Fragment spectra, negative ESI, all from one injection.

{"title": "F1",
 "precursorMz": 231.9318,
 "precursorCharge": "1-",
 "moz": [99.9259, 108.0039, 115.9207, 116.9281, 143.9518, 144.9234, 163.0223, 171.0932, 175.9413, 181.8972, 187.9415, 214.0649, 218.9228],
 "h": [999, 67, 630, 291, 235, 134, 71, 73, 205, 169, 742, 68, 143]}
Likely inorganic or metal-containing ion. Retention 11.3 min. Collision energy 57.

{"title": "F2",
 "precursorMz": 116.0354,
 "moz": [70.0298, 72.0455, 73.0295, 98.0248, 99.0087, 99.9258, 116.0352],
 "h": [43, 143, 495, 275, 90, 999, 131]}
Ion formula C4H6NO3-; adduct and structure open. Retention 11.3 min. Collision energy 57.

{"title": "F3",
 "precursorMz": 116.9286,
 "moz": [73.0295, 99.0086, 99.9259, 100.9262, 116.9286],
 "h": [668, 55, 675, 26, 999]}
No confident formula. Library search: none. The spectrum may be mixed. Retention 11.4 min. Collision energy 57.

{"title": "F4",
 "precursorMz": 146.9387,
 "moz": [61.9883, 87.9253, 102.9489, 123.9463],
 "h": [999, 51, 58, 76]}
Likely inorganic or metal-containing ion. The spectrum may be mixed. Retention 11.3 min. Collision energy 57.

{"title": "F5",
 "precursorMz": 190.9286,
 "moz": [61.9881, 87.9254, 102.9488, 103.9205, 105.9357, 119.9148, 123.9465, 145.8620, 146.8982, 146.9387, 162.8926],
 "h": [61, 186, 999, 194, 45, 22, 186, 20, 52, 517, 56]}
Likely inorganic or metal-containing ion. Retention 11.4 min. Collision energy 57.

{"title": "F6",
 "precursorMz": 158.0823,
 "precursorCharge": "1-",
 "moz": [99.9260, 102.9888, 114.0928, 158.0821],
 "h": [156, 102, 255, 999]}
C7H12NO3-; most likely C7H13NO3 as [M-H]-. No structure assigned. Retention 11.4 min. Collision energy 57.

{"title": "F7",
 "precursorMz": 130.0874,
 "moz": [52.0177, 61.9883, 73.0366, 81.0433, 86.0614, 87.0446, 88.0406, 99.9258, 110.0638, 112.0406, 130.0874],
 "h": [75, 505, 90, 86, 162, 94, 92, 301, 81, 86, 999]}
Ion formula C6H12NO2-; adduct and structure open. The spectrum may be mixed. Retention 11.3 min. Collision energy 57.

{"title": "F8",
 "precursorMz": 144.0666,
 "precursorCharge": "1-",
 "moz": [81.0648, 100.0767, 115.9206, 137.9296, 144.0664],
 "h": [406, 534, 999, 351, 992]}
Ion formula C6H10NO3-; adduct and structure open. This scan alone may not settle the call. Retention 11.4 min. Collision energy 57.

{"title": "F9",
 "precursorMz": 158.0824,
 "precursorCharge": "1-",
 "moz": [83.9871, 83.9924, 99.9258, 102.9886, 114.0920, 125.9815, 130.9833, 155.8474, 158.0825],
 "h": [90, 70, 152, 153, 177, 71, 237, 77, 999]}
Ion formula C7H12NO3-; adduct and structure open. This scan alone may not settle the call. Retention 11.3 min. Collision energy 57.

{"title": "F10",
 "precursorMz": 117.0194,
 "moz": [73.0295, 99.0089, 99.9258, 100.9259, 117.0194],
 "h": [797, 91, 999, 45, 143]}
[M-H]- of C4H6O4, probably Succinic acid, O=C(O)CCC(=O)O. Retention 11.3 min. Collision energy 57.

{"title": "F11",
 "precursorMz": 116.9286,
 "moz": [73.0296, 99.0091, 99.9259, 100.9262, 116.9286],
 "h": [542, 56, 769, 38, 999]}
No confident formula. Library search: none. The spectrum may be mixed. Retention 11.3 min. Collision energy 57.

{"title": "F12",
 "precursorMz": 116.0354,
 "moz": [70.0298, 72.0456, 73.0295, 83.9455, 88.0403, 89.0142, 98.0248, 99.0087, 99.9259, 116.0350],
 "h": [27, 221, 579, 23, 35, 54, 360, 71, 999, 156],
 "annotation": ["", "C3H6NO- loss of CO2", "C3H5O2- loss of HNCO", "", "", "", "C4H4NO2- loss of H2O", "C4H3O3- loss of NH3", "", "precursor"]}
Ion formula C4H6NO3-; adduct and structure open. Retention 11.3 min. Collision energy 57.

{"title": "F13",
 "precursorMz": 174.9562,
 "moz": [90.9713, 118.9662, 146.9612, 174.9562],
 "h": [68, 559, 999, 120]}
Reads as calcium adduct ion (CaC3H3O6-). Retention 11.3 min. Collision energy 57.

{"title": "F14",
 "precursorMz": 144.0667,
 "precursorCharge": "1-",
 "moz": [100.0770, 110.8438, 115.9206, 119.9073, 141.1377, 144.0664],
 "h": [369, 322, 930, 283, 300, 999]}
C6H10NO3-; most likely C6H11NO3 as [M-H]-. No structure assigned. Retention 11.3 min. Collision energy 57.

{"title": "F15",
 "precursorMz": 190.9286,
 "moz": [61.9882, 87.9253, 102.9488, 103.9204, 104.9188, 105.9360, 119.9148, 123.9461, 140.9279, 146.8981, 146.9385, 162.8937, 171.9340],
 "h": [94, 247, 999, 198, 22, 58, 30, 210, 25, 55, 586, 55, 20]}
Likely inorganic or metal-containing ion. Retention 11.3 min. Collision energy 57.

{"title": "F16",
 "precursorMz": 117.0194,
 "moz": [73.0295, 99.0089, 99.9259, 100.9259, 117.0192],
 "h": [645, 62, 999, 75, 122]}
[M-H]- of C4H6O4, probably Succinic acid, O=C(O)CCC(=O)O. Retention 11.3 min. Collision energy 57.

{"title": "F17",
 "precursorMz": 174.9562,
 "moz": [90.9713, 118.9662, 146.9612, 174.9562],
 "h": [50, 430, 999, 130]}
Reads as calcium adduct ion (CaC3H3O6-). Retention 11.4 min. Collision energy 57.

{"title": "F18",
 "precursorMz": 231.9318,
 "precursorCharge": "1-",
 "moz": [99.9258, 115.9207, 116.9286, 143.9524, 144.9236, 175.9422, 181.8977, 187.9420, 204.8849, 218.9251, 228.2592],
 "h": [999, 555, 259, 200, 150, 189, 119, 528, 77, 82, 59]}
Likely inorganic or metal-containing ion. Retention 11.4 min. Collision energy 57.

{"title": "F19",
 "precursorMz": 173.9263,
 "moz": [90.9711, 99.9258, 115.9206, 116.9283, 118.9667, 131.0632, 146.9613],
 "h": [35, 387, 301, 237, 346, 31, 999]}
Likely inorganic or metal-containing ion. Retention 11.3 min. Collision energy 57.

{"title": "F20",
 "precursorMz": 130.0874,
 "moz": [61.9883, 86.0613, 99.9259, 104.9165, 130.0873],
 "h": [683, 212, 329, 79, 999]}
Ion formula probably C6H12NO2-. The spectrum may be mixed. Retention 11.4 min. Collision energy 57.

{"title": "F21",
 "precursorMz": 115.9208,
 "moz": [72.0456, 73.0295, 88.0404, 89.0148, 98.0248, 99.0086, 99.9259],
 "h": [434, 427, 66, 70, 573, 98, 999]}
No confident formula. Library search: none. The spectrum may be mixed. Retention 11.2 min. Collision energy 57.

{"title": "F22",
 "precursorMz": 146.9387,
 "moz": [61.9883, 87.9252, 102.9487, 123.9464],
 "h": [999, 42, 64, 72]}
Likely inorganic or metal-containing ion. The spectrum may be mixed. Retention 11.4 min. Collision energy 57.

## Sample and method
Source given for the study: Eggerthella lenta
Instrument: Thermo Q Exactive HF hybrid Orbitrap
Sample: time point: TP3; strain: c; chromatography: HILIC; ACQUITY UPLC BEH Amide (150 x 2.1mm,1.7um); time: 44; arg group: HR
Study: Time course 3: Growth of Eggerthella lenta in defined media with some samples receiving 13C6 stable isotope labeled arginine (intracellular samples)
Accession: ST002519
